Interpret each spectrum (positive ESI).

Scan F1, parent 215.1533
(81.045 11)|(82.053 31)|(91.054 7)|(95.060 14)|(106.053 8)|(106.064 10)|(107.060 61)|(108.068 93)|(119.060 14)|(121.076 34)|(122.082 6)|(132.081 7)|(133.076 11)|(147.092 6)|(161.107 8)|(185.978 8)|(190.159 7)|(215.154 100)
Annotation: C14H19N2+; most likely C14H18N2 as [M+H]+. No structure assigned. Confidence 0.72. It comes off at 7.9 min.
Fragment ions: 119.060 = C7H7N2+ (loss of C7H12); 107.060 = C6H7N2+ (loss of C8H12); 106.064 = C7H8N+ (loss of C7H11N); 95.060 = C5H7N2+ (loss of C9H12); 91.054 = C7H7+ (loss of C7H12N2); 81.045 = C4H5N2+ (loss of C10H14)

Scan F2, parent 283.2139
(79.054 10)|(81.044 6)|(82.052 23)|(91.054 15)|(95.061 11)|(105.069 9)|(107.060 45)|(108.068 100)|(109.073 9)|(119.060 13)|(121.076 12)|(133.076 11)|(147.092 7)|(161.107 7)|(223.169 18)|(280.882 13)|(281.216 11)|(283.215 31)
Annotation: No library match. No confident formula. Low-mass fragments fit 107.060 C6H7N2+, 105.069 C8H9+, 95.061 C5H7N2+, 91.054 C7H7+, 81.044 C4H5N2+, 79.054 C6H7+. It comes off at 7.9 min.

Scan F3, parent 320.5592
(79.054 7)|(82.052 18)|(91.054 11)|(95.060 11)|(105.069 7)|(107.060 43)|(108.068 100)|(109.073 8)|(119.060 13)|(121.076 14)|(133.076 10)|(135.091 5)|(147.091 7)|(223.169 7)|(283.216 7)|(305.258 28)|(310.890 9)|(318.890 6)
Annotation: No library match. No confident formula. Low-mass fragments fit 119.060 C7H7N2+, 105.069 C8H9+, 95.060 C5H7N2+, 91.054 C7H7+, 79.054 C6H7+. It comes off at 7.9 min.

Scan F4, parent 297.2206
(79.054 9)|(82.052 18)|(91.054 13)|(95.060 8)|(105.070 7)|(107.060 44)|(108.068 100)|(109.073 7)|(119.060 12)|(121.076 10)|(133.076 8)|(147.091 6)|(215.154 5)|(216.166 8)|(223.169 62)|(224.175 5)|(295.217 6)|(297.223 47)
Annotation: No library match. No confident formula. Low-mass fragments fit 105.070 C8H9+, 95.060 C5H7N2+, 91.054 C7H7+, 79.054 C6H7+. It comes off at 7.9 min.

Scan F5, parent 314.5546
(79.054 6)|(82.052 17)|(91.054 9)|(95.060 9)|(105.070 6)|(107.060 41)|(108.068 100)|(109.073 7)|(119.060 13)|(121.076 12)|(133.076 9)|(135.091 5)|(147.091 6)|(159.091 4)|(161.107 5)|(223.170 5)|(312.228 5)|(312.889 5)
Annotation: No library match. No confident formula. Low-mass fragments fit 105.070 C8H9+, 95.060 C5H7N2+, 91.054 C7H7+, 79.054 C6H7+. It comes off at 7.9 min.

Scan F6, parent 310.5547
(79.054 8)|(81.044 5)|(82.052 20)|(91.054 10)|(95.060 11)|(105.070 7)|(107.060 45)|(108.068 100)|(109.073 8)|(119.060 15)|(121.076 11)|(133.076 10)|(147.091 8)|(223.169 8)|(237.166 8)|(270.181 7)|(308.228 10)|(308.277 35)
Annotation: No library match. No confident formula. Low-mass fragments fit 107.060 C6H7N2+, 105.070 C8H9+, 95.060 C5H7N2+, 91.054 C7H7+, 81.044 C4H5N2+, 79.054 C6H7+. It comes off at 7.9 min.

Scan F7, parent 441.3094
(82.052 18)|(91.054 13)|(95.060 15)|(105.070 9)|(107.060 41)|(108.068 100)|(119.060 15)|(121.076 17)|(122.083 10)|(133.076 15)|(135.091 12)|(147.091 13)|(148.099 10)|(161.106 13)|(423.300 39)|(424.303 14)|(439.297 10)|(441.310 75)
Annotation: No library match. Ranked ion formulas (unconfirmed): C27H41N2O3+, score 0.63; C20H46N2O6P+, score 0.16. The first would be C27H40N2O3 as [M+H]+. Under C27H41N2O3+: peaks explained: 423.300 C27H39N2O2+, 119.060 C7H7N2+, 107.060 C6H7N2+, 105.070 C8H9+, 95.060 C5H7N2+, 91.054 C7H7+. Precursor loses H2O to 423.300. It comes off at 7.9 min.

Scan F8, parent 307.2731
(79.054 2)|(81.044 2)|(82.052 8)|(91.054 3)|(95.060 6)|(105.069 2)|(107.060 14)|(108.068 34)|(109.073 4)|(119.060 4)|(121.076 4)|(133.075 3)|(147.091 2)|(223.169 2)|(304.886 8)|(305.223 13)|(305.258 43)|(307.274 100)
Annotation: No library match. Ranked ion formulas (unconfirmed): C19H35N2O+, score 0.11. Low-mass fragments fit 107.060 C6H7N2+, 95.060 C5H7N2+, 91.054 C7H7+. It comes off at 7.9 min.

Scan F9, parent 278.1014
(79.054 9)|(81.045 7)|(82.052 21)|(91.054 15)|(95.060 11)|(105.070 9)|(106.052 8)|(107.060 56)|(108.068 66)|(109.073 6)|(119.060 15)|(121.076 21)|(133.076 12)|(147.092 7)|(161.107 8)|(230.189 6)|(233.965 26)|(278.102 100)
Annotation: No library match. No confident formula. Low-mass fragments fit 107.060 C6H7N2+, 105.070 C8H9+, 95.060 C5H7N2+, 91.054 C7H7+, 81.045 C4H5N2+, 79.054 C6H7+. It comes off at 7.9 min.

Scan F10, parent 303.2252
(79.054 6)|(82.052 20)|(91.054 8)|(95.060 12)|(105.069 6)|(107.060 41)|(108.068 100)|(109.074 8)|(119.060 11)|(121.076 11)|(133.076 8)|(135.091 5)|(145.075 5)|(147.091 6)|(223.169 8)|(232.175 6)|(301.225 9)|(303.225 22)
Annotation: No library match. Ranked ion formulas (unconfirmed): C15H31N2O4+, score 0.10. Low-mass fragments fit 95.060 C5H7N2+, 91.054 C7H7+, 79.054 C6H7+. It comes off at 7.9 min.

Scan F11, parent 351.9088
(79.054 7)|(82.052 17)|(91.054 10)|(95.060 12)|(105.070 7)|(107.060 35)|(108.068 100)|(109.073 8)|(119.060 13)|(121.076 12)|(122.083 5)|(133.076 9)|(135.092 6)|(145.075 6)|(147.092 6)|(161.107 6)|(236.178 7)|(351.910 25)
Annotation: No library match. No confident formula. Low-mass fragments fit 119.060 C7H7N2+, 107.060 C6H7N2+, 105.070 C8H9+, 95.060 C5H7N2+, 91.054 C7H7+, 79.054 C6H7+. It comes off at 8.0 min.

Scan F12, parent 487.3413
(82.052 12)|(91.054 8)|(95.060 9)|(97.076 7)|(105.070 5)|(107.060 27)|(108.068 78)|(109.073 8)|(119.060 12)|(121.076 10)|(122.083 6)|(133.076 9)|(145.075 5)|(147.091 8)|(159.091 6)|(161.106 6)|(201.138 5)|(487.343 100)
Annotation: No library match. No confident formula. Low-mass fragments fit 107.060 C6H7N2+, 105.070 C8H9+, 97.076 C5H9N2+, 95.060 C5H7N2+, 91.054 C7H7+. It comes off at 8.0 min.

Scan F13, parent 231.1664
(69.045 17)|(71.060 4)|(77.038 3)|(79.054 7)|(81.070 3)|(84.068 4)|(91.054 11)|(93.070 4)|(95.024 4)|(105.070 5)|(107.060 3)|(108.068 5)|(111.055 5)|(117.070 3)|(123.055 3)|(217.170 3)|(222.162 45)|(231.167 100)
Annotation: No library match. No confident formula. It comes off at 8.0 min.

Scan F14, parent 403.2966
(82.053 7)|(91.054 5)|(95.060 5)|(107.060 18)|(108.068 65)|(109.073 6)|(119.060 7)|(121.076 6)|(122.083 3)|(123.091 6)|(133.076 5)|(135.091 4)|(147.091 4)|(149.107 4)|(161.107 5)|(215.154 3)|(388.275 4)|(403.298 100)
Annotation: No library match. Ranked ion formulas (unconfirmed): C24H39N2O3+, score 0.34. Low-mass fragments fit 119.060 C7H7N2+, 95.060 C5H7N2+, 91.054 C7H7+. It comes off at 8.0 min.

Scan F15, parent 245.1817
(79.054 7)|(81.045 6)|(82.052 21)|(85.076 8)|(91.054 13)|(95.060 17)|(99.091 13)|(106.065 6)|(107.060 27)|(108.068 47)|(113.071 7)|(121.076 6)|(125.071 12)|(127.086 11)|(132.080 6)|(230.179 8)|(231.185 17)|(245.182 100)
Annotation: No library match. No confident formula. It comes off at 8.0 min.

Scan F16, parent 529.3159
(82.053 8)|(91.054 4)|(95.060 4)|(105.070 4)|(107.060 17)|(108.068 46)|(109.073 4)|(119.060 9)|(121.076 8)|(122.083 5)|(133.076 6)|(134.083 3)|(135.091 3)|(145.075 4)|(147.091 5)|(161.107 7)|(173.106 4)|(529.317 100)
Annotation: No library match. No confident formula. Low-mass fragments fit 119.060 C7H7N2+, 107.060 C6H7N2+, 105.070 C8H9+, 95.060 C5H7N2+, 91.054 C7H7+. It comes off at 8.0 min.

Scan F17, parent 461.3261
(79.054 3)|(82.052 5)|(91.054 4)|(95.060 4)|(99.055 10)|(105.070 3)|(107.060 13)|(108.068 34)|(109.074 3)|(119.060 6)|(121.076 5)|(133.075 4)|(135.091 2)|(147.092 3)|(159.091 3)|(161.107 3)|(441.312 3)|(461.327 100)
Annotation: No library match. No confident formula. Low-mass fragments fit 119.060 C7H7N2+, 105.070 C8H9+, 99.055 C4H7N2O+, 95.060 C5H7N2+, 91.054 C7H7+, 79.054 C6H7+. It comes off at 8.1 min.

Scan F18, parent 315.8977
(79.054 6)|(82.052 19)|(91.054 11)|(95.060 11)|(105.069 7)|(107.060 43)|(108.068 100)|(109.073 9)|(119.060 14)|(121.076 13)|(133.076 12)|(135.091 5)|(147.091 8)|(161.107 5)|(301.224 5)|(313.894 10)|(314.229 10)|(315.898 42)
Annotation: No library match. No confident formula. Low-mass fragments fit 105.069 C8H9+, 95.060 C5H7N2+, 91.054 C7H7+, 79.054 C6H7+. It comes off at 8.1 min.

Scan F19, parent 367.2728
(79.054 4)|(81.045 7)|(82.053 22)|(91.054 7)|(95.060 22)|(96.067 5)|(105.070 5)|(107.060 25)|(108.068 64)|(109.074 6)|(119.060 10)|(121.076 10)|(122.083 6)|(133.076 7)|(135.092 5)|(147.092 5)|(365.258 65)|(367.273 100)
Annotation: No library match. Ranked ion formulas (unconfirmed): C24H35N2O+, score 0.21. Low-mass fragments fit 105.070 C8H9+, 95.060 C5H7N2+, 91.054 C7H7+, 81.045 C4H5N2+, 79.054 C6H7+. It comes off at 8.1 min.

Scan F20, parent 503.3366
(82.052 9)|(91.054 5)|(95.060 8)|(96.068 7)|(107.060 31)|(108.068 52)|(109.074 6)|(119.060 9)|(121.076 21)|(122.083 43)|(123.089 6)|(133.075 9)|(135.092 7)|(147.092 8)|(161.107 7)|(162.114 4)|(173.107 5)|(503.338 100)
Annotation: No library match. No confident formula. Low-mass fragments fit 95.060 C5H7N2+, 91.054 C7H7+. It comes off at 8.1 min.

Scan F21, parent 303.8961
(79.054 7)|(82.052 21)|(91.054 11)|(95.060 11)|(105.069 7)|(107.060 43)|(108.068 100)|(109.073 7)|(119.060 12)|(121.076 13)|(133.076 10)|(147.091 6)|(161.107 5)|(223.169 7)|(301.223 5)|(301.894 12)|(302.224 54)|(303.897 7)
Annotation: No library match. No confident formula. Low-mass fragments fit 95.060 C5H7N2+, 91.054 C7H7+, 79.054 C6H7+. It comes off at 8.1 min.

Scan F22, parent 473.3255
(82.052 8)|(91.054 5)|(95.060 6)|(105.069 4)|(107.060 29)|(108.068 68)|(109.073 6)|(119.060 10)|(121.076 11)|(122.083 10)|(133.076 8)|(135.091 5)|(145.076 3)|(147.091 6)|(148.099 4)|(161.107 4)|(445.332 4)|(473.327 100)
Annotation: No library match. No confident formula. Low-mass fragments fit 119.060 C7H7N2+, 105.069 C8H9+, 95.060 C5H7N2+, 91.054 C7H7+. It comes off at 8.1 min.

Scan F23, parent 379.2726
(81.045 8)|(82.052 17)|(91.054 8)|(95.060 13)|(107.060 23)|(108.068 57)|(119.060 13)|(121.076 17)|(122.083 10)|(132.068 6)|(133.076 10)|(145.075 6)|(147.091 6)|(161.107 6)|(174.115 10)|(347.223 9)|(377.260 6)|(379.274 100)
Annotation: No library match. Ranked ion formulas (unconfirmed): C25H35N2O+, score 0.35. Low-mass fragments fit 95.060 C5H7N2+, 91.054 C7H7+, 81.045 C4H5N2+. It comes off at 8.1 min.

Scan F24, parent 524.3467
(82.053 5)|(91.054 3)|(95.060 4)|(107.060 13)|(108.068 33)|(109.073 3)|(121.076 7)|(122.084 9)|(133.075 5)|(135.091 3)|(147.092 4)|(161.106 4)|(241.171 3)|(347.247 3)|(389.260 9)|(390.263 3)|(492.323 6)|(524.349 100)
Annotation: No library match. No confident formula. Precursor loses CH4O to 492.323. Low-mass fragments fit 107.060 C6H7N2+, 95.060 C5H7N2+, 91.054 C7H7+. It comes off at 8.1 min.

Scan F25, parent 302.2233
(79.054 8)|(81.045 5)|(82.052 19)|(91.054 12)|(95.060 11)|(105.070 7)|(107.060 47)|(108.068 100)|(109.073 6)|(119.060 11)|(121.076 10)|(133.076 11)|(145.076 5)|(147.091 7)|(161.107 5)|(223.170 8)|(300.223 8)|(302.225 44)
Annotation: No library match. Ranked ion formulas (unconfirmed): C18H28N3O+, score 0.12. Low-mass fragments fit 119.060 C7H7N2+, 105.070 C8H9+, 95.060 C5H7N2+, 91.054 C7H7+, 81.045 C4H5N2+, 79.054 C6H7+. It comes off at 8.1 min.

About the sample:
Organism: Spongionella (sponge)
Method: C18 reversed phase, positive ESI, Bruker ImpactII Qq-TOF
Setting: Solomon Islands
Material: frozen sponge tissue
Extract: dichloromethane-methanol (1:1)
Project: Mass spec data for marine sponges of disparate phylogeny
